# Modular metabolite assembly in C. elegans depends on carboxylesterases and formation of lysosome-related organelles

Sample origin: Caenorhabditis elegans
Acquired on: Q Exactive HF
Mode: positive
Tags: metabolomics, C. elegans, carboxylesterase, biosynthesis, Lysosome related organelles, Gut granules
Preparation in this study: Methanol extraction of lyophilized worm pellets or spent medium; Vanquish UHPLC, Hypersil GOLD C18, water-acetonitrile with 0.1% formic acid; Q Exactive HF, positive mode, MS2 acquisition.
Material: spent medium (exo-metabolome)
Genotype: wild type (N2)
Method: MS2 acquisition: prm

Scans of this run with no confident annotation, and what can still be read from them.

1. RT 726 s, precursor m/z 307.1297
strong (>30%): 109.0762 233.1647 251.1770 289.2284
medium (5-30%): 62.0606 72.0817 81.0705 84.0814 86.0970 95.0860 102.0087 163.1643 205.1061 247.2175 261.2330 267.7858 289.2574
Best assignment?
Fragments with one fitting formula: 109.0762 C6H9N2+, 95.0860 C7H11+, 86.0970 C5H12N+, 84.0814 C5H10N+, 81.0705 C6H9+, 62.0606 C2H8NO+. No confident formula. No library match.

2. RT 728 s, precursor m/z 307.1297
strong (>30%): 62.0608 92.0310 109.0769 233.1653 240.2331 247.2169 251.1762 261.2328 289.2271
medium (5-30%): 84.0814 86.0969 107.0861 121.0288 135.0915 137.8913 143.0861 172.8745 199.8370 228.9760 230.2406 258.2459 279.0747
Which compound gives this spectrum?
Reads as siloxane background ion. This scan alone may not settle the call. Estimated probability 0.93.

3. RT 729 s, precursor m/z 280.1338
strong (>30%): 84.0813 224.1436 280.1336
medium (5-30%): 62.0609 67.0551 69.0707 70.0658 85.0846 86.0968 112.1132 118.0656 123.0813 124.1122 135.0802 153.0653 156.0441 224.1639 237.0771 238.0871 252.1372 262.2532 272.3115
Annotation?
Fragments with one fitting formula: 124.1122 C8H14N+, 118.0656 C8H8N+, 86.0968 C5H12N+, 84.0813 C5H10N+, 70.0658 C4H8N+, 69.0707 C5H9+. Often a marker: 84.0813 (lysine or pipecolate immonium); isomers are possible. Ranked ion formulas (unconfirmed): C18H18NO2+, score 0.48. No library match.

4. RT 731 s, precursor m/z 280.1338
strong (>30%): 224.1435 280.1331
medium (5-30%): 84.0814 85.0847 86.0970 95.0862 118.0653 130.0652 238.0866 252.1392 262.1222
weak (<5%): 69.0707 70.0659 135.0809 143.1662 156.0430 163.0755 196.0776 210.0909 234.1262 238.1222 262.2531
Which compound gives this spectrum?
Ranked ion formulas (unconfirmed): C18H18NO2+, score 0.89. The first would be C18H17NO2 as [M+H]+. Assuming C18H18NO2+: peaks explained: 252.1392 C17H18NO+, 238.0866 C15H12NO2+, 224.1435 C16H18N+, 135.0809 C9H11O+, 130.0652 C9H8N+, 118.0653 C8H8N+, 95.0862 C7H11+, 84.0814 C5H10N+, 69.0707 C5H9+. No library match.

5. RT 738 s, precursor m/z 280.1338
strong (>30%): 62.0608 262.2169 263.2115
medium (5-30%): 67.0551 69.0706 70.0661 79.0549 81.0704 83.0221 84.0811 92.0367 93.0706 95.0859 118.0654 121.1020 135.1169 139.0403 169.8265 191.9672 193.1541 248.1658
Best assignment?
Fragments with one fitting formula: 121.1020 C9H13+, 118.0654 C8H8N+, 95.0859 C7H11+, 93.0706 C7H9+, 84.0811 C5H10N+, 81.0704 C6H9+, 79.0549 C6H7+, 69.0706 C5H9+, 62.0608 C2H8NO+. Often a marker: 84.0811 (lysine or pipecolate immonium); isomers are possible. No confident formula. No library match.

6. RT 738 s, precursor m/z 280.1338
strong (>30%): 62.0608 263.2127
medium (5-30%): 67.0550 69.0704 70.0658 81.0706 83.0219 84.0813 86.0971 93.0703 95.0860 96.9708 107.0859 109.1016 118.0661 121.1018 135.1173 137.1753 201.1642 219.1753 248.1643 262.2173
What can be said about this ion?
Fragments with one fitting formula: 121.1018 C9H13+, 118.0661 C8H8N+, 109.1016 C8H13+, 107.0859 C8H11+, 95.0860 C7H11+, 93.0703 C7H9+, 86.0971 C5H12N+, 84.0813 C5H10N+, 81.0706 C6H9+, 70.0658 C4H8N+, 69.0704 C5H9+, 67.0550 C5H7+, 62.0608 C2H8NO+. Often a marker: 70.0658 (proline immonium); isomers are possible. No confident formula. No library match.

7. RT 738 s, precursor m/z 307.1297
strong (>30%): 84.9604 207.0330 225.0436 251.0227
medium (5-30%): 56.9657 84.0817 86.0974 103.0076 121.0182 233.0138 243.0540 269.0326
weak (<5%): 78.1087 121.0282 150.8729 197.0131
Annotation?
Reads as siloxane background ion. Estimated probability 0.95.

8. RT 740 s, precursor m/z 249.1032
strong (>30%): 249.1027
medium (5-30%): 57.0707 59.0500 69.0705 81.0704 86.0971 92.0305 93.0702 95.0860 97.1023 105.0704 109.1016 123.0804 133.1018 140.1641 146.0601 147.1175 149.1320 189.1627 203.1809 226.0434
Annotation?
Fragments with one fitting formula: 147.1175 C11H15+, 133.1018 C10H13+, 123.0804 C8H11O+, 109.1016 C8H13+, 105.0704 C8H9+, 95.0860 C7H11+, 93.0702 C7H9+, 86.0971 C5H12N+, 81.0704 C6H9+, 69.0705 C5H9+. Often a marker: 86.0971 (leucine or isoleucine immonium); isomers are possible. No confident formula. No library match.
